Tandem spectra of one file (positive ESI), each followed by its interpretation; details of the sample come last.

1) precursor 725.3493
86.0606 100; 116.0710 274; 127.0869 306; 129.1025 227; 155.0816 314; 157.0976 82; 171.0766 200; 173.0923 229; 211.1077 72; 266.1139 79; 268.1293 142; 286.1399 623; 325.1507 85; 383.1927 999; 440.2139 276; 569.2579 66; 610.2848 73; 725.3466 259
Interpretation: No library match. No formula scored well. Low-mass fragments fit 173.0923 C7H13N2O3+, 171.0766 C7H11N2O3+, 157.0976 C7H13N2O2+, 155.0816 C7H11N2O2+, 129.1025 C6H13N2O+, 127.0869 C6H11N2O+, 116.0710 C5H10NO2+, 86.0606 C4H8NO+. Elutes at 114 s.

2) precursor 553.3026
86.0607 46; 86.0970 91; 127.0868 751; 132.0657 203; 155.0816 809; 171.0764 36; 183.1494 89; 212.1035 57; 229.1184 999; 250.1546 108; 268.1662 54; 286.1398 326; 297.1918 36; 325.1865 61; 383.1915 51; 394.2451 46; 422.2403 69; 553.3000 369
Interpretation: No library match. Ranked ion formulas (unconfirmed): C30H41N4O6+ 0.25. Low-mass fragments fit 155.0816 C7H11N2O2+, 132.0657 C5H10NO3+, 127.0868 C6H11N2O+, 86.0970 C5H12N+. Elutes at 114 s.

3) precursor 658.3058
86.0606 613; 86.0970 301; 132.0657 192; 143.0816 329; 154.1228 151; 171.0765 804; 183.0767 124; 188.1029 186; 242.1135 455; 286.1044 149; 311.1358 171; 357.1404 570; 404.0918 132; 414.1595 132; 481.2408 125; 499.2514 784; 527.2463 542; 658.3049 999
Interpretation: C27H44N7O12+; most likely C27H43N7O12 as [M+H]+. No structure assigned. Estimated probability 0.80. Elutes at 115 s.
Peak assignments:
  86.0606 C4H8NO+
  86.0970 C5H12N+
  132.0657 C5H10NO3+
  143.0816 C6H11N2O2+
  154.1228 C9H16NO+
  171.0765 C7H11N2O3+
  183.0767 C8H11N2O3+
  188.1029 C7H14N3O3+
  242.1135 C10H16N3O4+
  311.1358 C13H19N4O5+
  404.0918 C12H16N6O10+•
  527.2463 C22H35N6O9+
  658.3049 precursor

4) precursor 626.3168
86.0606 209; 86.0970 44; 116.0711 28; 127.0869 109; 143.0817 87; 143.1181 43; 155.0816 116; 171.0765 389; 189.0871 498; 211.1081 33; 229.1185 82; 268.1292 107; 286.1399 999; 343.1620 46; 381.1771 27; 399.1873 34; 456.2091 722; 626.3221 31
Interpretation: C27H44N7O10+; most likely C27H43N7O10 as [M+H]+. No structure assigned. Estimated probability 0.86. Elutes at 115 s.
Peak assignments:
  86.0606 C4H8NO+
  86.0970 C5H12N+
  127.0869 C6H11N2O+
  143.0817 C6H11N2O2+
  143.1181 C7H15N2O+
  155.0816 C7H11N2O2+
  171.0765 C7H11N2O3+
  189.0871 C7H13N2O4+
  229.1185 C10H17N2O4+
  268.1292 C12H18N3O4+
  286.1399 C12H20N3O5+
  343.1620 C14H23N4O6+
  456.2091 C19H30N5O8+
  626.3221 precursor

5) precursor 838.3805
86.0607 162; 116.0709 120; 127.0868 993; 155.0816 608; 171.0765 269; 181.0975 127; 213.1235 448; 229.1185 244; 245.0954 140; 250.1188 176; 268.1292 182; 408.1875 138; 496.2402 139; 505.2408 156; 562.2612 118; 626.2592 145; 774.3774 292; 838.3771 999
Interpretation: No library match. No formula scored well. Low-mass fragments fit 171.0765 C7H11N2O3+, 155.0816 C7H11N2O2+, 127.0868 C6H11N2O+, 116.0709 C5H10NO2+, 86.0607 C4H8NO+. Elutes at 116 s.

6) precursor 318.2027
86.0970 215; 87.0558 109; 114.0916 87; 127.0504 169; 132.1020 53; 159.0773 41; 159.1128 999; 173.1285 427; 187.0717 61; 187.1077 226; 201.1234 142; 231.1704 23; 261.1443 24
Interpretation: C14H28N3O5+; most likely C14H27N3O5 as [M+H]+. No structure assigned. Likely class: Carboxylic acids and derivatives. Estimated probability 0.96. Elutes at 117 s.
Candidates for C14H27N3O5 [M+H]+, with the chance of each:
  Ser-Val-Leu, CC(C)CC(NC(=O)C(NC(=O)C(N)CO)C(C)C)C(=O)O 25%
  Ser-Val-Ile, CCC(C)C(NC(=O)C(NC(=O)C(N)CO)C(C)C)C(=O)O 12%
  not listed 63%
Peak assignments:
  86.0970 C5H12N+
  87.0558 C3H7N2O+
  114.0916 C6H12NO+
  127.0504 C5H7N2O2+
  132.1020 C6H14NO2+
  159.0773 C6H11N2O3+
  159.1128 C7H15N2O2+
  173.1285 C8H17N2O2+
  187.0717 C7H11N2O4+
  187.1077 C8H15N2O3+
  201.1234 C9H17N2O3+

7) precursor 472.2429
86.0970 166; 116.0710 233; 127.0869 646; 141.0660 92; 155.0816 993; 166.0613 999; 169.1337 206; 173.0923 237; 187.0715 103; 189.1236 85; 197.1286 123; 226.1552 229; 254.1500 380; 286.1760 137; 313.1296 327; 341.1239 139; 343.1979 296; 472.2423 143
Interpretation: C20H34N5O8+; most likely C20H33N5O8 as [M+H]+. No structure assigned. A better scan would help confirm this. Estimated probability 0.72. Elutes at 118 s.
Peak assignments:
  86.0970 C5H12N+
  116.0710 C5H10NO2+
  127.0869 C6H11N2O+
  141.0660 C6H9N2O2+
  155.0816 C7H11N2O2+
  166.0613 C7H8N3O2+
  169.1337 C9H17N2O+
  173.0923 C7H13N2O3+
  187.0715 C7H11N2O4+
  189.1236 C8H17N2O3+
  197.1286 C10H17N2O2+
  226.1552 C11H20N3O2+
  254.1500 C12H20N3O3+
  286.1760 C13H24N3O4+
  313.1296 C15H21O7+
  343.1979 C15H27N4O5+
  472.2423 precursor

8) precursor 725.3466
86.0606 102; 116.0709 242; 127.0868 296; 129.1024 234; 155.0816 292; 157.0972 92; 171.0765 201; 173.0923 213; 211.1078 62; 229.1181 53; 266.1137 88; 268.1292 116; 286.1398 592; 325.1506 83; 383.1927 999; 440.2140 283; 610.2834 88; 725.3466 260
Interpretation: Tentative composition C31H49N8O12+. Another ion of the same compound would help confirm this. Estimated probability 0.53. Elutes at 118 s.
Peak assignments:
  86.0606 C4H8NO+
  116.0709 C5H10NO2+
  127.0868 C6H11N2O+
  129.1024 C6H13N2O+
  155.0816 C7H11N2O2+
  157.0972 C7H13N2O2+
  171.0765 C7H11N2O3+
  173.0923 C7H13N2O3+
  211.1078 C10H15N2O3+
  229.1181 C10H17N2O4+
  266.1137 C12H16N3O4+
  268.1292 C12H18N3O4+
  286.1398 C12H20N3O5+
  610.2834 C26H40N7O10+
  725.3466 precursor

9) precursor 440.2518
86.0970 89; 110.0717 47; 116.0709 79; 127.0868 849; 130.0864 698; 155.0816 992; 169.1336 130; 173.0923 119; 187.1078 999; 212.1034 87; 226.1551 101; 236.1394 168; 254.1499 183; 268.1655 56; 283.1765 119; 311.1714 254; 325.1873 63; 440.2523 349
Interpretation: C20H34N5O6+; most likely C20H33N5O6 as [M+H]+. No structure assigned. Likely class: Polypeptides. A better scan would help confirm this. Estimated probability 0.89. Elutes at 119 s.
Candidates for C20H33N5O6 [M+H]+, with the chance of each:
  CC(C)CC(NC(=O)C1CCCN1C(=O)CN)C(=O)NCC(=O)N1CCCC1C(=O)O 45%
  CCC(C)C(NC(=O)C1CCCN1C(=O)CN)C(=O)NCC(=O)N1CCCC1C(=O)O 11%
  not listed 44%
Peak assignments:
  86.0970 C5H12N+
  110.0717 C5H8N3+
  116.0709 C5H10NO2+
  127.0868 C6H11N2O+
  130.0864 C6H12NO2+
  155.0816 C7H11N2O2+
  169.1336 C9H17N2O+
  173.0923 C7H13N2O3+
  187.1078 C8H15N2O3+
  212.1034 C9H14N3O3+
  226.1551 C11H20N3O2+
  236.1394 C12H18N3O2+
  254.1499 C12H20N3O3+
  268.1655 C13H22N3O3+
  283.1765 C13H23N4O3+
  311.1714 C14H23N4O4+
  325.1873 C15H25N4O4+
  440.2523 precursor

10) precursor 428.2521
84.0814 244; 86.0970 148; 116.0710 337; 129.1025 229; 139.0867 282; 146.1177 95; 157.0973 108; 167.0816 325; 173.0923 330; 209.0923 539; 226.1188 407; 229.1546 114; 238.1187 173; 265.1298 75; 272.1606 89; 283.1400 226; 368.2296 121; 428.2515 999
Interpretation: C19H34N5O6+; most likely C19H33N5O6 as [M+H]+. No structure assigned. A better scan would help confirm this. Estimated probability 0.70. Elutes at 119 s.
Candidates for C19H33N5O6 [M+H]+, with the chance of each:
  CC(C)C(NC(=O)CN)C(=O)NC(C(=O)NCC(=O)N1CCCC1C(=O)O)C(C)C (in silico) 8%
  CC(C)C(N)C(=O)NCC(=O)NC(C(=O)NCC(=O)N1CCCC1C(=O)O)C(C)C (in silico) 5%
  not listed 87%
Peak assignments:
  84.0814 C5H10N+
  86.0970 C5H12N+
  116.0710 C5H10NO2+
  129.1025 C6H13N2O+
  139.0867 C7H11N2O+
  146.1177 C7H16NO2+
  157.0973 C7H13N2O2+
  167.0816 C8H11N2O2+
  173.0923 C7H13N2O3+
  209.0923 C10H13N2O3+
  226.1188 C10H16N3O3+
  229.1546 C11H21N2O3+
  238.1187 C11H16N3O3+
  265.1298 C12H17N4O3+
  272.1606 C12H22N3O4+
  283.1400 C12H19N4O4+
  368.2296 C17H30N5O4+ loss of C2H4O2
  428.2515 precursor

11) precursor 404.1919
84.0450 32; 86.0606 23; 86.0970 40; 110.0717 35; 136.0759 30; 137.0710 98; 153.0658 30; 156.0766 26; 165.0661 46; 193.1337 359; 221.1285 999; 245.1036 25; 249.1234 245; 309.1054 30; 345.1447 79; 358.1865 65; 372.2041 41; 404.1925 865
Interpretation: C19H26N5O5+; most likely C19H25N5O5 as [M+H]+. No structure assigned. Likely class: Carboxylic acids and derivatives. Estimated probability 0.73. Elutes at 119 s.
Peak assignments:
  86.0970 C5H12N+
  137.0710 C7H9N2O+
  165.0661 C8H9N2O2+
  193.1337 C11H17N2O+
  221.1285 C12H17N2O2+
  249.1234 C13H17N2O3+
  345.1447 C18H21N2O5+ loss of CH5N3
  358.1865 C18H24N5O3+ loss of CH2O2
  404.1925 precursor

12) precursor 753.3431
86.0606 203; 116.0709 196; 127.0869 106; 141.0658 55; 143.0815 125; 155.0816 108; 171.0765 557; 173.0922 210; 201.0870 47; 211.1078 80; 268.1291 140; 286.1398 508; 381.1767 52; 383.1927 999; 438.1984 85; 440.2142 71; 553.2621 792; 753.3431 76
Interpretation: Tentative composition C32H49N8O13+. Estimated probability 0.54. Elutes at 120 s.
Peak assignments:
  86.0606 C4H8NO+
  116.0709 C5H10NO2+
  127.0869 C6H11N2O+
  141.0658 C6H9N2O2+
  143.0815 C6H11N2O2+
  155.0816 C7H11N2O2+
  171.0765 C7H11N2O3+
  173.0922 C7H13N2O3+
  201.0870 C8H13N2O4+
  211.1078 C10H15N2O3+
  268.1291 C12H18N3O4+
  286.1398 C12H20N3O5+
  753.3431 precursor

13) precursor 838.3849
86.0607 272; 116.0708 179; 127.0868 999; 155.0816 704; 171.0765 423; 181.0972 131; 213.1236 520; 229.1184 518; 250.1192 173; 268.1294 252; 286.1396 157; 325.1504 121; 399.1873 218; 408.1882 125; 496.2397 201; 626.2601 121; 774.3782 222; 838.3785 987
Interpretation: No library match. No formula scored well. Low-mass fragments fit 171.0765 C7H11N2O3+, 155.0816 C7H11N2O2+, 127.0868 C6H11N2O+, 116.0708 C5H10NO2+, 86.0607 C4H8NO+. Elutes at 120 s.

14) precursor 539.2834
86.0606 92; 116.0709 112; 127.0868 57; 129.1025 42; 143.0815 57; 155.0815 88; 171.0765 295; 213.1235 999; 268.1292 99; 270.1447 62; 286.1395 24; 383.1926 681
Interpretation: C24H39N6O8+; most likely C24H38N6O8 as [M+H]+. No structure assigned. A better scan would help confirm this. Estimated probability 0.71. Elutes at 121 s.
Candidates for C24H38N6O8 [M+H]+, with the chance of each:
  CC(C)C(N)C(=O)NCC(=O)N1CCCC1C(=O)N1CC(O)CC1C(=O)NCC(=O)N1CCCC1C(=O)O (in silico) 12%
  not listed 88%
Peak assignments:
  86.0606 C4H8NO+
  116.0709 C5H10NO2+
  127.0868 C6H11N2O+
  129.1025 C6H13N2O+
  143.0815 C6H11N2O2+
  155.0815 C7H11N2O2+
  171.0765 C7H11N2O3+
  213.1235 C10H17N2O3+
  268.1292 C12H18N3O4+
  270.1447 C12H20N3O4+
  383.1926 C17H27N4O6+

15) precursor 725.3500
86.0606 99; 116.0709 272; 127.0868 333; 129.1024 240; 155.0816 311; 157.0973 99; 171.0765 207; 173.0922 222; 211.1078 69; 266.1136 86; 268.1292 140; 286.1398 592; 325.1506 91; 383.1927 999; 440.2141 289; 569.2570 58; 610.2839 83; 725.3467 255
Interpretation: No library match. No formula scored well. Low-mass fragments fit 173.0922 C7H13N2O3+, 171.0765 C7H11N2O3+, 157.0973 C7H13N2O2+, 155.0816 C7H11N2O2+, 129.1024 C6H13N2O+, 127.0868 C6H11N2O+, 116.0709 C5H10NO2+, 86.0606 C4H8NO+. Elutes at 121 s.

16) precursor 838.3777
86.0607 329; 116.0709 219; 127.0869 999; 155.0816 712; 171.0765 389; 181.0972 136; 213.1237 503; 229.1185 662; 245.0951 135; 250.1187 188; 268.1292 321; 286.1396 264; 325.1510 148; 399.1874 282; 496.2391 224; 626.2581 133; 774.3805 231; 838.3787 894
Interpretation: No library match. No formula scored well. Low-mass fragments fit 171.0765 C7H11N2O3+, 155.0816 C7H11N2O2+, 127.0869 C6H11N2O+, 116.0709 C5H10NO2+, 86.0607 C4H8NO+. Elutes at 121 s.

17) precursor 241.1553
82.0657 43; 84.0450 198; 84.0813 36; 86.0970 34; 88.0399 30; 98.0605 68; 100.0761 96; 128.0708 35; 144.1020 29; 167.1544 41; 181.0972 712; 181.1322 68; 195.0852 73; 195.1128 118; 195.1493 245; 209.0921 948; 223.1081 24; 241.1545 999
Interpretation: Tentative composition C12H21N2O3+. Estimated probability 0.74. Elutes at 122 s.
Peak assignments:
  82.0657 C5H8N+
  84.0450 C4H6NO+
  98.0605 C5H8NO+
  100.0761 C5H10NO+
  167.1544 C10H19N2+ loss of C2H2O3
  181.0972 C9H13N2O2+ loss of C3H8O
  195.1128 C10H15N2O2+ loss of C2H6O
  195.1493 C11H19N2O+ loss of CH2O2
  241.1545 precursor

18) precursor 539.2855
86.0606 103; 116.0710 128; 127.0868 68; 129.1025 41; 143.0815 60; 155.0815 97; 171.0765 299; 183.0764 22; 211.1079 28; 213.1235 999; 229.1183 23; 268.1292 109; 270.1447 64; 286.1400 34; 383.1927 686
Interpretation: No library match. No formula scored well. Low-mass fragments fit 171.0765 C7H11N2O3+, 155.0815 C7H11N2O2+, 143.0815 C6H11N2O2+, 127.0868 C6H11N2O+, 116.0710 C5H10NO2+, 86.0606 C4H8NO+. Elutes at 123 s.

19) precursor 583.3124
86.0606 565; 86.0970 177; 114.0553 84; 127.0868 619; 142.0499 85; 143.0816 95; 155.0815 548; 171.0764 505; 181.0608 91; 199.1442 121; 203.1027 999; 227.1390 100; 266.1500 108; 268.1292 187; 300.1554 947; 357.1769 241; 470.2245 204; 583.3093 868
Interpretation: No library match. Ranked ion formulas (unconfirmed): C31H43N4O7+ 0.17. Low-mass fragments fit 171.0764 C7H11N2O3+, 155.0815 C7H11N2O2+, 143.0816 C6H11N2O2+, 142.0499 C6H8NO3+, 127.0868 C6H11N2O+, 114.0553 C5H8NO2+, 86.0970 C5H12N+, 86.0606 C4H8NO+. Elutes at 124 s.

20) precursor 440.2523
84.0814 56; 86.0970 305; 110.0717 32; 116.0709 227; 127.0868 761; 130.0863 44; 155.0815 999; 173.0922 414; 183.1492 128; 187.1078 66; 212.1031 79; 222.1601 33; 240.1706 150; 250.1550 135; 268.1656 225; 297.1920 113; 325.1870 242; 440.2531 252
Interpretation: Tentatively CC(C)CC(NC(=O)C1CCCN1C(=O)CN)C(=O)NCC(=O)N1CCCC1C(=O)O or a related isomer (C20H33N5O6, [M+H]+). Estimated probability 0.56. Elutes at 124 s.
Candidates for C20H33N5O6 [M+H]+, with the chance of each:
  CC(C)CC(NC(=O)C1CCCN1C(=O)CN)C(=O)NCC(=O)N1CCCC1C(=O)O 56%
  CCC(C)C(NC(=O)C1CCCN1C(=O)CN)C(=O)NCC(=O)N1CCCC1C(=O)O 14%
  not listed 30%
Peak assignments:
  84.0814 C5H10N+
  86.0970 C5H12N+
  116.0709 C5H10NO2+
  127.0868 C6H11N2O+
  130.0863 C6H12NO2+
  155.0815 C7H11N2O2+
  173.0922 C7H13N2O3+
  183.1492 C10H19N2O+
  187.1078 C8H15N2O3+
  212.1031 C9H14N3O3+
  240.1706 C12H22N3O2+
  250.1550 C13H20N3O2+
  268.1656 C13H22N3O3+
  297.1920 C14H25N4O3+
  325.1870 C15H25N4O4+
  440.2531 precursor

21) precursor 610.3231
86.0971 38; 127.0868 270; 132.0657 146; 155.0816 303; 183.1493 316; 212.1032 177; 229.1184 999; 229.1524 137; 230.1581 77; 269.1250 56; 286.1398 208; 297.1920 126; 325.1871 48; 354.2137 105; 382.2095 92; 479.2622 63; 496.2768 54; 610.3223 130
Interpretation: C27H44N7O9+; most likely C27H43N7O9 as [M+H]+. No structure assigned. Estimated probability 0.83. Elutes at 125 s.
Peak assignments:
  127.0868 C6H11N2O+
  132.0657 C5H10NO3+
  155.0816 C7H11N2O2+
  183.1493 C10H19N2O+
  212.1032 C9H14N3O3+
  229.1184 C10H17N2O4+
  269.1250 C11H17N4O4+
  286.1398 C12H20N3O5+
  382.2095 C17H28N5O5+
  479.2622 C22H35N6O6+
  496.2768 C23H38N5O7+
  610.3223 precursor

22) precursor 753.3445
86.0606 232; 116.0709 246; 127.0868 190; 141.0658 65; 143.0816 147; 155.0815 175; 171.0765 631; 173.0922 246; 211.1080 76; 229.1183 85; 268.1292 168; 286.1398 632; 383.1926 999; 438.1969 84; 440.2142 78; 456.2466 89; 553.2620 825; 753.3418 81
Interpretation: Tentative composition C32H49N8O13+. Estimated probability 0.54. Elutes at 125 s.
Peak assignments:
  86.0606 C4H8NO+
  116.0709 C5H10NO2+
  127.0868 C6H11N2O+
  141.0658 C6H9N2O2+
  143.0816 C6H11N2O2+
  155.0815 C7H11N2O2+
  171.0765 C7H11N2O3+
  173.0922 C7H13N2O3+
  211.1080 C10H15N2O3+
  229.1183 C10H17N2O4+
  268.1292 C12H18N3O4+
  286.1398 C12H20N3O5+
  753.3418 precursor

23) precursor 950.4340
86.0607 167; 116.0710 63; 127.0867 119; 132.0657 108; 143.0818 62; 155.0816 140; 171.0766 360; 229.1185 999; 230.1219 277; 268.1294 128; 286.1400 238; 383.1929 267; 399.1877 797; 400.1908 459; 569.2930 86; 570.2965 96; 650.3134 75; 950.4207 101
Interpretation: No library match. No formula scored well. Low-mass fragments fit 171.0766 C7H11N2O3+, 155.0816 C7H11N2O2+, 143.0818 C6H11N2O2+, 132.0657 C5H10NO3+, 127.0867 C6H11N2O+, 116.0710 C5H10NO2+, 86.0607 C4H8NO+. Elutes at 126 s.

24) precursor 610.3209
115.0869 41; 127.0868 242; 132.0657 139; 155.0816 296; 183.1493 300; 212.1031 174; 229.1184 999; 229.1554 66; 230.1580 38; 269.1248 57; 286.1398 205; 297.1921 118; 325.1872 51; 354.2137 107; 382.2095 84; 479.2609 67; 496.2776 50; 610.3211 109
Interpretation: C27H44N7O9+; most likely C27H43N7O9 as [M+H]+. No structure assigned. Likely class: Polypeptides. Estimated probability 0.83. Elutes at 127 s.
Peak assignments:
  115.0869 C5H11N2O+
  127.0868 C6H11N2O+
  132.0657 C5H10NO3+
  155.0816 C7H11N2O2+
  183.1493 C10H19N2O+
  212.1031 C9H14N3O3+
  229.1184 C10H17N2O4+
  229.1554 C11H21N2O3+
  269.1248 C11H17N4O4+
  286.1398 C12H20N3O5+
  382.2095 C17H28N5O5+
  479.2609 C22H35N6O6+
  496.2776 C23H38N5O7+
  610.3211 precursor

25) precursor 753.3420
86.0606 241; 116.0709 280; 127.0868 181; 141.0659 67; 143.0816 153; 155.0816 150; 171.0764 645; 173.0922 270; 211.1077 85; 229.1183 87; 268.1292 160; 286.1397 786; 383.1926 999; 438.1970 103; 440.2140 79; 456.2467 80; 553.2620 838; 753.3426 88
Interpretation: Tentative composition C32H49N8O13+. Estimated probability 0.54. Elutes at 127 s.
Peak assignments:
  86.0606 C4H8NO+
  116.0709 C5H10NO2+
  127.0868 C6H11N2O+
  141.0659 C6H9N2O2+
  143.0816 C6H11N2O2+
  155.0816 C7H11N2O2+
  171.0764 C7H11N2O3+
  173.0922 C7H13N2O3+
  211.1077 C10H15N2O3+
  229.1183 C10H17N2O4+
  268.1292 C12H18N3O4+
  286.1397 C12H20N3O5+
  456.2467 C20H34N5O7+
  753.3426 precursor

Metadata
Organism or sample type: Alteromonas
Instrument: Q Exactive
Extract: PPL SPE, acidified to pH 2
Medium: iron-supplemented medium
Genotype: wild type
Method: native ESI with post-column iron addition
Title: Altermonas Iron Limiting Media Metabolomic Profling
